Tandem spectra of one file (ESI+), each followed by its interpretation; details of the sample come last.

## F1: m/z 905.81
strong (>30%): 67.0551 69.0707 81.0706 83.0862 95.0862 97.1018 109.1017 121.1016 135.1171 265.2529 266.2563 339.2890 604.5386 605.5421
By mass alone: 95.0862 C7H11+, 83.0862 C6H11+, 81.0706 C6H9+. RT = 62.1 min

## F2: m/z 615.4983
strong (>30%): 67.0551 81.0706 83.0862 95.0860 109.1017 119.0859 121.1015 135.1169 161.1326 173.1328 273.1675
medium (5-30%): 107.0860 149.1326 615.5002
By mass alone: 95.0860 C7H11+, 83.0862 C6H11+, 81.0706 C6H9+. RT = 62.1 min

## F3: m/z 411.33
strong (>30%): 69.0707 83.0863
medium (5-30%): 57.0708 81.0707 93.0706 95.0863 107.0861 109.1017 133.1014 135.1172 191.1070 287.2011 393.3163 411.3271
By mass alone: 83.0863 C6H11+, 81.0707 C6H9+, 69.0707 C5H9+. RT = 62.2 min

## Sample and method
Species: Aspergillus aculeatus
Instrument: Q Exactive
Study design: Fungal artificial chromosome mass spectrometry (FAC-MS) study in which Aspergillus species extracts are used to detect metabolites from heterologously expressed biosynthetic gene clusters. Runs cover A. aculeatus, A. terreus and A. wentii, four each.
Data set: FAC-MS A terreus
